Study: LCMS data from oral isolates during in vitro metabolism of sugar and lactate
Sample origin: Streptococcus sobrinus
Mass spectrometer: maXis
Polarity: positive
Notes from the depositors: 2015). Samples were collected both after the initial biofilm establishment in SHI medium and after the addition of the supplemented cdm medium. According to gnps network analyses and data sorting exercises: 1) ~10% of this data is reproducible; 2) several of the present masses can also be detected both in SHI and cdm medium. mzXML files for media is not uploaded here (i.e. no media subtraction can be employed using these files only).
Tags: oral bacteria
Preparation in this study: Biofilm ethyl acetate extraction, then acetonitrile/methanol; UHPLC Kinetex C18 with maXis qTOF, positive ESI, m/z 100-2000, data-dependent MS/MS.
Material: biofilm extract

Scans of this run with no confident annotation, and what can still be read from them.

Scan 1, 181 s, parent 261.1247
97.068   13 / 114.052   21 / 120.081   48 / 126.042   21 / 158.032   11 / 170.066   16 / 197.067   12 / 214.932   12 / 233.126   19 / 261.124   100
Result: Best ion formula, uncertain: C14H17N2O3+.

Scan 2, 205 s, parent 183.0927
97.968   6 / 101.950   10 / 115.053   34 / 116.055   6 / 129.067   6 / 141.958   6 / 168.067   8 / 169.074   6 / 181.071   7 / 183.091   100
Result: Tentatively Harman, Cc1nccc2c1[nH]c1ccccc12 (C12H10N2, [M+H]+).

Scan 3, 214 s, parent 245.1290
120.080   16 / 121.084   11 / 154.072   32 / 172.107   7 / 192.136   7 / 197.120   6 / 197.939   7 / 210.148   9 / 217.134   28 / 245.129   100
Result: Ion formula C14H17N2O2+; adduct and structure open.

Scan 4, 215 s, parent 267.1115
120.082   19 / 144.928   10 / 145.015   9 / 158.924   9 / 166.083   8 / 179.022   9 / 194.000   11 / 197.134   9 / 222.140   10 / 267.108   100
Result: Best ion formula, uncertain: C14H16N2NaO2+. Another ion of the same compound would help confirm this.

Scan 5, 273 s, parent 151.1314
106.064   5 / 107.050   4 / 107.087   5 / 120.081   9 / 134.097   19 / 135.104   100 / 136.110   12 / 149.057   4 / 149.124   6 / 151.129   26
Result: Best ion formula, uncertain: C10H16N+. The selected precursor is its M+1 isotope peak. (p = 0.83)

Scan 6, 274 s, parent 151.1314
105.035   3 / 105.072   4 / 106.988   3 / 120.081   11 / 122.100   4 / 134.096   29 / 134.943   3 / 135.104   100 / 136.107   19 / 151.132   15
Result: Best ion formula, uncertain: C10H16N+. The selected precursor is its M+1 isotope peak. (p = 0.81)

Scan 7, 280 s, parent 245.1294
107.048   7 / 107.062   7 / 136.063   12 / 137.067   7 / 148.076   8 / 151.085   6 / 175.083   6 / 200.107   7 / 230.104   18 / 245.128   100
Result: Best ion formula, uncertain: C14H17N2O2+.

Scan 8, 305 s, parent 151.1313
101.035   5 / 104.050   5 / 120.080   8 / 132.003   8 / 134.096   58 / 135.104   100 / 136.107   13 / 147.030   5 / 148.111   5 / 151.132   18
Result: Best ion formula, uncertain: C10H16N+. The selected precursor is its M+1 isotope peak. (p = 0.65)

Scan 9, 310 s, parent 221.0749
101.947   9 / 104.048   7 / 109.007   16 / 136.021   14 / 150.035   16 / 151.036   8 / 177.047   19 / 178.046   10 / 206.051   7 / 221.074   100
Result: Tentatively 2-(4-Morpholinyl)benzothiazole, c1ccc2sc(N3CCOCC3)nc2c1 (C11H12N2OS, [M+H]+).

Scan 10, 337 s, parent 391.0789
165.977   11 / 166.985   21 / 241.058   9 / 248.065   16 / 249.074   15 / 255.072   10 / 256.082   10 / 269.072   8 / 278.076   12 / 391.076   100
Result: Ranked ion formulas (unconfirmed): C18H19N2O4S2+ (score 0.21, explains 100%). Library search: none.

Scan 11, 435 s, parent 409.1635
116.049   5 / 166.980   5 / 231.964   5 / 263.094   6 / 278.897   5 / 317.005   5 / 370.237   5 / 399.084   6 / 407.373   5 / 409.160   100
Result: Best ion formula, uncertain: C22H26NaO6+. Another ion of the same compound would help confirm this.

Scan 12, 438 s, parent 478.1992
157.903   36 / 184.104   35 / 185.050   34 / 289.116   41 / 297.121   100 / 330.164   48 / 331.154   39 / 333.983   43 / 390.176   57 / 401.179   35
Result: Best ion formula, uncertain: C26H28N3O6+. This scan alone may not settle the call. (p = 0.75).
Peak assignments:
289.116 C15H17N2O4+ (C11H11NO2 lost)
297.121 C17H17N2O3+ (C9H11NO3 lost)
331.154 C19H23O5+ (C7H5N3O lost)

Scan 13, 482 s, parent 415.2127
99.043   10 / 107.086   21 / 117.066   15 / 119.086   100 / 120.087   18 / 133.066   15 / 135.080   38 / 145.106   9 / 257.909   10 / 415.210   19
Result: C24H31O6+; most likely C24H30O6 as [M+H]+. No structure assigned. (p = 0.79).
Peak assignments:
99.043 C5H7O2+
107.086 C8H11+
119.086 C9H11+
133.066 C9H9O+
135.080 C9H11O+
415.210 precursor
Possible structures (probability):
0.08 Dimethyldibenzylidene sorbitol, Cc1ccc(C2OC3COC(c4ccc(C)c(C)c4)OC3C(C(O)CO)O2)cc1C as [M+H]+
0.07 COCC(Cc1ccc(OC)c(OC)c1)C(COC)Cc1cc(OC)c2c(c1)OCO2 as [M+H-H2O]+
0.04 CCc1ccc(C2OC3COC(c4ccc(CC)cc4)OC3C(C(O)CO)O2)cc1 as [M+H]+
0.81 other

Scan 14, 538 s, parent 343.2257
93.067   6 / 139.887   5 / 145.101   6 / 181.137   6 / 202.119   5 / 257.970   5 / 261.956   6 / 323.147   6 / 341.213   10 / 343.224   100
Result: Best ion formula, uncertain: C20H32NaO3+. Another ion of the same compound would help confirm this.

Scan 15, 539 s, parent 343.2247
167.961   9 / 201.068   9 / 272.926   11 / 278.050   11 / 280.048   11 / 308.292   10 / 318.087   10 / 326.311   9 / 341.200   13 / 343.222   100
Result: Best ion formula, uncertain: C20H32NaO3+. Another ion of the same compound would help confirm this.

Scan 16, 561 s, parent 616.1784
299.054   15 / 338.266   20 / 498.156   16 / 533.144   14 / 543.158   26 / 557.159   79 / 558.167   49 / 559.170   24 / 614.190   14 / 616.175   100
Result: No confident formula. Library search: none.

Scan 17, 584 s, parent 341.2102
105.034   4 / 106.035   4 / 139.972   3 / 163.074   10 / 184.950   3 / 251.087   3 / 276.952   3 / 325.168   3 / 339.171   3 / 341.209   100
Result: Best ion formula, uncertain: C22H29O3+. This scan alone may not settle the call.

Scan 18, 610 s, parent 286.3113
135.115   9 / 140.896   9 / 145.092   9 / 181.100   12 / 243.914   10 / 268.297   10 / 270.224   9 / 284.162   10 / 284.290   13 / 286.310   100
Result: Best ion formula, uncertain: C18H40NO+. This scan alone may not settle the call.

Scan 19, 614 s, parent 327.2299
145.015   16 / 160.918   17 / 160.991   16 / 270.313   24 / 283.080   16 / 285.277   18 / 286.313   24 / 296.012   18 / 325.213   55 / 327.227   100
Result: Best ion formula, uncertain: C20H32NaO2+. Another ion of the same compound would help confirm this. Much of the strong signal is not assigned to this ion.

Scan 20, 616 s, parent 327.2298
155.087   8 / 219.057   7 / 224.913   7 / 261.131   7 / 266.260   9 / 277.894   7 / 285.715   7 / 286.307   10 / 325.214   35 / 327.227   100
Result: Best ion formula, uncertain: C20H32NaO2+. Another ion of the same compound would help confirm this.

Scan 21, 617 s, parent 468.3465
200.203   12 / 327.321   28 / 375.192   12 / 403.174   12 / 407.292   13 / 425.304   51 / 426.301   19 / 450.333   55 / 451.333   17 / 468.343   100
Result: Ion formula C23H51NO6P+; adduct and structure open. This scan alone may not settle the call.

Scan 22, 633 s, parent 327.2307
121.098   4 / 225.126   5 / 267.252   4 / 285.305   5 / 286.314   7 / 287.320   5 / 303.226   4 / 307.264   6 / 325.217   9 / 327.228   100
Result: Ion formula C20H32NaO2+; adduct and structure open. Another ion of the same compound would help confirm this.

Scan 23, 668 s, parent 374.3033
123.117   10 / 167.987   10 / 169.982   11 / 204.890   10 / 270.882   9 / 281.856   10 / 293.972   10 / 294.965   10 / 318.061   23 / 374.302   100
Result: Best ion formula, uncertain: C22H41NNaO2+. Another ion of the same compound would help confirm this.

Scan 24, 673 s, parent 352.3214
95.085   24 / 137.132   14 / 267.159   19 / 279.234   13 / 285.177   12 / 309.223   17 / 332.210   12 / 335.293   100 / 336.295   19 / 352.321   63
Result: Best ion formula, uncertain: C22H42NO2+. (p = 0.82).
Peak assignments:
95.085 C7H11+
137.132 C10H17+
279.234 C18H31O2+ (C4H11N lost)
335.293 C22H39O2+ (NH3 lost)
352.321 precursor

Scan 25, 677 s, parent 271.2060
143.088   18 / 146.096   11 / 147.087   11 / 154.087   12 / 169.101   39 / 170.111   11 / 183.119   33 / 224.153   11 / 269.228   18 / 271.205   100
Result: Best ion formula, uncertain: C19H27O+.

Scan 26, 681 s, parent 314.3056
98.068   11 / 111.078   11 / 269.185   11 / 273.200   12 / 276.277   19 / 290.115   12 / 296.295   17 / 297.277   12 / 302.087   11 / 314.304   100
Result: Best ion formula, uncertain: C19H40NO2+.

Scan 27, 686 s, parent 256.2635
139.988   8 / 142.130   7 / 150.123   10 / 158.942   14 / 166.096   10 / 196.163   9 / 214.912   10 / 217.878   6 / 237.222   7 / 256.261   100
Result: Best ion formula, uncertain: C16H34NO+. This scan alone may not settle the call.

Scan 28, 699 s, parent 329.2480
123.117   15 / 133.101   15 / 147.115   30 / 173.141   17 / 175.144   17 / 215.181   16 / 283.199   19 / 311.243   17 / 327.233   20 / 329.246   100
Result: Best ion formula, uncertain: C22H33O2+.

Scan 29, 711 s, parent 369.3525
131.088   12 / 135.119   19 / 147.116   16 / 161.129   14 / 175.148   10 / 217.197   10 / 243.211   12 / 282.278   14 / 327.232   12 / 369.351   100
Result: Ion formula C27H45+; adduct and structure open. This scan alone may not settle the call.

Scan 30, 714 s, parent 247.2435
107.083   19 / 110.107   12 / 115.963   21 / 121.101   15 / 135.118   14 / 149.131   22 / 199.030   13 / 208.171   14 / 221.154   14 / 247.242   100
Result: Best ion formula, uncertain: C18H31+.

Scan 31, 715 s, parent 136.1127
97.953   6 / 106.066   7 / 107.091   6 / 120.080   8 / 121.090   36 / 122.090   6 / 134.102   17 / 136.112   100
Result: Best ion formula, uncertain: C9H14N+. This scan alone may not settle the call. (p = 0.85).
Peak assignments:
106.066 C7H8N+ (C2H6 lost)
120.080 C8H10N+ (CH4 lost)
136.112 precursor

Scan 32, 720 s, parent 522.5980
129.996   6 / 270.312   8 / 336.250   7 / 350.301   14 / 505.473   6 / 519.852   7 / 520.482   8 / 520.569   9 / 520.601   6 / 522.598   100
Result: Best ion formula, uncertain: C36H76N+. This scan alone may not settle the call.

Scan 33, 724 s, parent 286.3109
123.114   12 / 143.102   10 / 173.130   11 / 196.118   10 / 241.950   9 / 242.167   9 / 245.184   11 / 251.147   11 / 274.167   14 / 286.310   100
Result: Best ion formula, uncertain: C18H40NO+. This scan alone may not settle the call.

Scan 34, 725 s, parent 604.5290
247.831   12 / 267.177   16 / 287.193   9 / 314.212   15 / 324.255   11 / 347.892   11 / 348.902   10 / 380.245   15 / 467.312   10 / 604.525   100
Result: Best ion formula, uncertain: C36H71NNaO4+. Another ion of the same compound would help confirm this.
